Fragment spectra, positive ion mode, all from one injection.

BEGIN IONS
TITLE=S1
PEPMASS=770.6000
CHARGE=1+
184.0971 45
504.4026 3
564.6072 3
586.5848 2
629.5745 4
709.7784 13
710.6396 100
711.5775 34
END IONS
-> Tentative composition C44H85NO7P+. This scan alone may not settle the call. Some main peaks are unassigned, so the spectrum may be mixed. It comes off at 21.4 min.

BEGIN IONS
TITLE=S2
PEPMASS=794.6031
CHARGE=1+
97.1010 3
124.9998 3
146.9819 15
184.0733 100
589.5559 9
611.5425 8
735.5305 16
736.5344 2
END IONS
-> Ion C46H85NO7P+, likely [M+H]+ of C46H84NO7P; structure open. Likely class: Glycerophospholipids. This scan alone may not settle the call. It comes off at 21.5 min.

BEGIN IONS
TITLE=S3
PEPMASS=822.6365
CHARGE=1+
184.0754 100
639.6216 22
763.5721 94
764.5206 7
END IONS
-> Tentative composition C48H89NO7P+. It comes off at 21.6 min.

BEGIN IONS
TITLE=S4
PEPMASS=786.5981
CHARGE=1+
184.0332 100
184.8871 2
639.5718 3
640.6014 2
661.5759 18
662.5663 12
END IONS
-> Tentative composition C44H85NO8P+. This scan alone may not settle the call. It comes off at 21.6 min.

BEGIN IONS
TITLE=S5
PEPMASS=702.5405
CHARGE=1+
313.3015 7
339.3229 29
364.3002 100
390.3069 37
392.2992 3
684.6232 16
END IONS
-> Tentative composition C39H77NO7P+. Likely class: Glycerophospholipids. This scan alone may not settle the call. It comes off at 21.7 min.

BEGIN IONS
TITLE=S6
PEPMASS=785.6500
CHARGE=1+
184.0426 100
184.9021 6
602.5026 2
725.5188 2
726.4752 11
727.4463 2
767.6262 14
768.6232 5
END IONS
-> Ion C45H90N2O6P+, likely [M+H]+ of C45H89N2O6P; structure open. It comes off at 21.8 min.

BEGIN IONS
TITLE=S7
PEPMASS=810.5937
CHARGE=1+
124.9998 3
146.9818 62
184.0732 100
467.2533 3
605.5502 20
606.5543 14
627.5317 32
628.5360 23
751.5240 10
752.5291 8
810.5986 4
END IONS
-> Tentative composition C44H86NNaO8P+. This scan alone may not settle the call. It comes off at 21.9 min.

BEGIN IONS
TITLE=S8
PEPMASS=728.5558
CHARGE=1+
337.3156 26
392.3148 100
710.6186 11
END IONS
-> Tentative composition C41H79NO7P+. This scan alone may not settle the call. It comes off at 22.0 min.

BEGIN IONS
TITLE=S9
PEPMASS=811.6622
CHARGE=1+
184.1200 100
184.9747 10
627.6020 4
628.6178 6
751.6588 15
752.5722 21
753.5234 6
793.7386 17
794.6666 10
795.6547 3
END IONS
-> Likely the lipid SM 42:3;O2 (C47H91N2O6P, [M+H]+). This scan alone may not settle the call. It comes off at 22.0 min.

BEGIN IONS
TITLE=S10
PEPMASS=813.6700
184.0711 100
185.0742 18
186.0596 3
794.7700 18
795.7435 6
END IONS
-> Tentative composition C47H92N2O6P+. What was isolated is the M+2 isotope of that ion. It comes off at 22.1 min.

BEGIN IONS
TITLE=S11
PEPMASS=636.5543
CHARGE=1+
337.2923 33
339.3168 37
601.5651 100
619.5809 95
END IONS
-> Reads as inorganic or metal-containing ion. It comes off at 22.3 min.

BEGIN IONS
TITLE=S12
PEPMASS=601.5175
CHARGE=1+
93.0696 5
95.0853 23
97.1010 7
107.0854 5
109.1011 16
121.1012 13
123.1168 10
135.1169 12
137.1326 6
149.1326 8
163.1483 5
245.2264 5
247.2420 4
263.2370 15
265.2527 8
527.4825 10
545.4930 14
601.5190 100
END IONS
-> Fragment formulas: 545.4930 C36H65O3+, 263.2370 C18H31O+, 109.1011 C8H13+, 95.0853 C7H11+. Tentative composition C39H69O4+. It comes off at 22.3 min.

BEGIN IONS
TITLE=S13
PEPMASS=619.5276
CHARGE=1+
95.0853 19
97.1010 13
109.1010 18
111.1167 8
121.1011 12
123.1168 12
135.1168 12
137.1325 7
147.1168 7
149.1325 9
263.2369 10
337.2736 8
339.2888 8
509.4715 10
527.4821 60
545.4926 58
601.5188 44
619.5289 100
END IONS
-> Ion C39H71O5+, likely [M+H]+ of C39H70O5; structure open. It comes off at 22.3 min.

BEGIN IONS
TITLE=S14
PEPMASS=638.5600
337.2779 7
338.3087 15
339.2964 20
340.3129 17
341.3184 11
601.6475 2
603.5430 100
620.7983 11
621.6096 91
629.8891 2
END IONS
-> Tentative composition C39H74NO5+. What was isolated is the M+2 isotope of that ion. It comes off at 22.4 min.

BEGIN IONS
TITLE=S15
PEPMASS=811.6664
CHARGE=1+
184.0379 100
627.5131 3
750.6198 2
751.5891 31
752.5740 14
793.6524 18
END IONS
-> Likely the lipid SM 42:3;O2 (C47H91N2O6P, [M+H]+). This scan alone may not settle the call. It comes off at 22.4 min.

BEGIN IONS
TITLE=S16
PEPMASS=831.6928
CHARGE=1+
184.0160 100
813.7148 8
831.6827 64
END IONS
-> Likely the lipid SM 42:1;O3 (C47H95N2O7P, [M+H]+). This scan alone may not settle the call. It comes off at 22.4 min.

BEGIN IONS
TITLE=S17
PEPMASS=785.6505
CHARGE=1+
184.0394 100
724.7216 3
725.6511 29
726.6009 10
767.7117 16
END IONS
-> A weak lead: SM 40:2;O2, C45H89N2O6P, [M+H]+. This scan alone may not settle the call. It comes off at 22.4 min.

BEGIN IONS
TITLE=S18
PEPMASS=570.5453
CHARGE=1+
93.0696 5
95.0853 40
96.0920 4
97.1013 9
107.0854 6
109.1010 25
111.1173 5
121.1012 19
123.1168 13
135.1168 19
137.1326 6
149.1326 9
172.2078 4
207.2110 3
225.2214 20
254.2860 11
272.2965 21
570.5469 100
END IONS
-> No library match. No confident formula. Fragments with one fitting formula: 135.1168 C10H15+, 123.1168 C9H15+, 121.1012 C9H13+, 109.1010 C8H13+, 95.0853 C7H11+. It comes off at 22.5 min.

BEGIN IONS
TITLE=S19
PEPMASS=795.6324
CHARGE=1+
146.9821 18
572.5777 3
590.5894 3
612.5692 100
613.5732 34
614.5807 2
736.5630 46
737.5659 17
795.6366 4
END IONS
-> Ion C44H89N2NaO6P+, likely [M+Na]+ of C44H89N2O6P; structure open. Likely class: Sphingolipids. It comes off at 22.6 min.

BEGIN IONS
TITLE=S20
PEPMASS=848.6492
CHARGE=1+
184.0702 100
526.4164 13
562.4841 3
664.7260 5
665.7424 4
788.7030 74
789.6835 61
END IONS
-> Tentative composition C50H91NO7P+. It comes off at 22.6 min.

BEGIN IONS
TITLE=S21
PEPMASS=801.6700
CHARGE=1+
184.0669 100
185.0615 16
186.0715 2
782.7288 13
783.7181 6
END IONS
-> Tentative composition C46H92N2O6P+. What was isolated is the M+2 isotope of that ion. It comes off at 22.8 min.

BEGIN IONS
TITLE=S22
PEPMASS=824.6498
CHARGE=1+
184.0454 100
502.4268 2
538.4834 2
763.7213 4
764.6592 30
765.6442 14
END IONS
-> Tentative composition C48H91NO7P+. This scan alone may not settle the call. It comes off at 22.8 min.

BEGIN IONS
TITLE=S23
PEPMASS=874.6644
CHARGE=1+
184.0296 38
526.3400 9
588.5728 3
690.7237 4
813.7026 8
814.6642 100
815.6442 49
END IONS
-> Tentative composition C52H93NO7P+. This scan alone may not settle the call. It comes off at 22.9 min.

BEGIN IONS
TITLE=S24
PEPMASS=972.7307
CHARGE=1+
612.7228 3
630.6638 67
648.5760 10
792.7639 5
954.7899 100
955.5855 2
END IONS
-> Composition C54H102NO13+; not identified further. This scan alone may not settle the call. Some main peaks are unassigned, so the spectrum may be mixed. It comes off at 22.9 min.

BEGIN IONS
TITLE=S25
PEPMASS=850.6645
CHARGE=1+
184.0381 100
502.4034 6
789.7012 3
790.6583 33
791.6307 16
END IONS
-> Tentative composition C50H93NO7P+. This scan alone may not settle the call. It comes off at 23.0 min.

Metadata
Sample origin: Homo sapiens
Instrument: LTQ Velos ETD
Method: LC-MS/MS lipidomics, positive mode
Material: blood plasma
Clinical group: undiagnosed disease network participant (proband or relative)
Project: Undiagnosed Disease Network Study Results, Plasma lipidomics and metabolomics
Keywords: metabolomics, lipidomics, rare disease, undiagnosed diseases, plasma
